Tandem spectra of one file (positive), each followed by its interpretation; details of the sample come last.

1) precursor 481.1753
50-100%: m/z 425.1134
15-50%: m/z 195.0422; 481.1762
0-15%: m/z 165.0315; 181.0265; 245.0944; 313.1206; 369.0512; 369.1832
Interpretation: Neutral losses: C4H8 to 425.1134. Tentative formulas, best first: C20H35O9P2+ 0.42; C25H31NaO6P+ 0.16. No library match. Retention time: 5.3 min.

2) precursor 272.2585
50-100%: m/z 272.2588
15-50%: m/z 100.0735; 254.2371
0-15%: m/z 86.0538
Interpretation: Composition C16H34NO2+; not identified further. A better scan would help confirm this. Retention time: 5.5 min.

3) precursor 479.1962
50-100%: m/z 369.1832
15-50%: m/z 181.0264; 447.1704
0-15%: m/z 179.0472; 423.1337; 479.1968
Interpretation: Neutral losses: CH4O to 447.1704. Tentative formulas, best first: C21H37O8P2+ 0.37. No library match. Retention time: 5.4 min.

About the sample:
Sample origin: Homo sapiens
Instrument: LTQ Velos ETD
Method: LC-MS/MS lipidomics, positive mode
Material: cerebrospinal fluid
Clinical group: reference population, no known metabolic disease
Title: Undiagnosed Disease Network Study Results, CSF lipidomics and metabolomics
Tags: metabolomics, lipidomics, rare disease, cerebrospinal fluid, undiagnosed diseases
